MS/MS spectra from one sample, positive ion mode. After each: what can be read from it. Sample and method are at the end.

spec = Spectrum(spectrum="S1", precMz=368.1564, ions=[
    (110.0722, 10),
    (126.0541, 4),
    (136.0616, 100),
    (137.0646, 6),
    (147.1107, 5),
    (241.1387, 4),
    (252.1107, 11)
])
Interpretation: Likely formula C15H21N5O6 ([M+H]+, ion C15H22N5O6+). Retention 185 s.

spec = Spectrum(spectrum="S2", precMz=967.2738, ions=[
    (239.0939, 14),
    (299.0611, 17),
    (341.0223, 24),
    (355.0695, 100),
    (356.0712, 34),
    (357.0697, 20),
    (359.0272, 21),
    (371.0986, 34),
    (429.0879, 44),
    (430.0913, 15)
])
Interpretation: Likely siloxane background ion. Retention 665 s.

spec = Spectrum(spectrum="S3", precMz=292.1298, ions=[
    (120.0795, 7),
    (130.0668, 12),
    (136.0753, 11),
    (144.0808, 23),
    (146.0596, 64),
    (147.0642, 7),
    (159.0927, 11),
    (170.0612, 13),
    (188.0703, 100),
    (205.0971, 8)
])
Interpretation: Assigned ions: 188.0703 C11H10NO2+, 146.0596 C9H8NO+, 144.0808 C10H10N+. [M+H]+ of C14H17N3O4; a weak lead is NC(CO)C(=O)NC(Cc1c[nH]c2ccccc12)C(=O)O or something close to it. Class: Carboxylic acids and derivatives. Retention 189 s.
Candidates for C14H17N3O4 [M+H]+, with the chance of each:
- 0.39 NC(CO)C(=O)NC(Cc1c[nH]c2ccccc12)C(=O)O
- 0.61 something else

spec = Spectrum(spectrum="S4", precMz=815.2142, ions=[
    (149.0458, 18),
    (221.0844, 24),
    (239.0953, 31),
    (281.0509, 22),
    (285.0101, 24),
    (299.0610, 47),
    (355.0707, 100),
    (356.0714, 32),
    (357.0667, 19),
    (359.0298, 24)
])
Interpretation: Low-mass fragments fit 149.0458 C6H5N4O+. Retention 635 s.

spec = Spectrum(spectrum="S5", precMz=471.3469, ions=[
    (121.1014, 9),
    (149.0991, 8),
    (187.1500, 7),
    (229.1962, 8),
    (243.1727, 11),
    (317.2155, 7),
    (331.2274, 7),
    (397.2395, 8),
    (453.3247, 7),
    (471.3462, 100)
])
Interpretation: Peaks explained: 331.2274 C21H31O3+, 229.1962 C17H25+, 121.1014 C9H13+. Likely formula C30H46O4 ([M+H]+, ion C30H47O4+). Retention 438 s.

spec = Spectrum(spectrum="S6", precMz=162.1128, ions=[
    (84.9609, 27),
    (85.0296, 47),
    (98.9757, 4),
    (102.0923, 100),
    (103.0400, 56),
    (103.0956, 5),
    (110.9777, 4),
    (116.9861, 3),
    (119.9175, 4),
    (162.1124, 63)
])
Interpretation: Losses from the precursor: C3H9N to 103.0400, C2H4O2 to 102.0923. The ion is C7H16NO3+. This scan alone may not settle the call. Retention 16 s.

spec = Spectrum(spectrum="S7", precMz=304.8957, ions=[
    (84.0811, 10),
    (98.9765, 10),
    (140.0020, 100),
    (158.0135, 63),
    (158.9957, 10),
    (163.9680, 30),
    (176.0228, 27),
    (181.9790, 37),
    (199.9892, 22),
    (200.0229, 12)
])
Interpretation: Low-mass fragments fit 84.0811 C5H10N+. Retention 15 s.

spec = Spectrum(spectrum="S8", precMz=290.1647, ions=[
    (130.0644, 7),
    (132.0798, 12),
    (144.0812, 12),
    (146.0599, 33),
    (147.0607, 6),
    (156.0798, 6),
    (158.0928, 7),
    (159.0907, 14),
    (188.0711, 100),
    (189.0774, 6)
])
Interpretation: Low-mass fragments fit 158.0928 C6H12N3O2+, 144.0812 C10H10N+. Retention 188 s.

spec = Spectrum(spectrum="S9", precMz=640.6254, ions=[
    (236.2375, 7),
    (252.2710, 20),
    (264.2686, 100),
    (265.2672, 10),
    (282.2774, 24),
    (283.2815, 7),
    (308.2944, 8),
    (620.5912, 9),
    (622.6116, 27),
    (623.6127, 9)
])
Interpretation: Tentatively the lipid Cer 40:0;O3 (C40H81NO4, [M+H]+). This scan alone may not settle the call. Retention 675 s.

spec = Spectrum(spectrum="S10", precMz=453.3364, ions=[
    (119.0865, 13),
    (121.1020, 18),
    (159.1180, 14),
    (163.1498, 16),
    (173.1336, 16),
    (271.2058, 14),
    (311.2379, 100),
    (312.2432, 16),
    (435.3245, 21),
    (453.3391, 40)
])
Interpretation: Fragments: 311.2379 C22H31O+, 173.1336 C13H17+, 121.1020 C9H13+. Likely formula C30H44O3 ([M+H]+, ion C30H45O3+). Class: Prenol lipids. Retention 451 s.
Candidates, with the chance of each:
- 0.09 CC(=CCCC(CO)C1CCC2(C)C3=C(CCC12C)C1(C)CCC(=O)C(C)(C)C1CC3)C(=O)O as [M+H-H2O]+
- 0.07 CC(=CC=CC(C)C1CCC2(C)C3CCC4C(C)(C)C(=O)CCC45CC35CCC12C)C(=O)O as [M+H]+
- 0.07 Ganodermalactone X, CC1=CCC(C(C)C2CCC3(C)C4=C(CCC23C)C2(C)CCC(=O)C(C)(C)C2CC4)OC1=O as [M+H]+
- 0.77 something else

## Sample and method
Organism or sample type: Acinonyx jubatus
Mass spectrometer: maXis
This injection: treatment: diet change to new meat diet; method: C18 positive ESI maXis; time: DAY 13; health: healthy; material: feces
Project: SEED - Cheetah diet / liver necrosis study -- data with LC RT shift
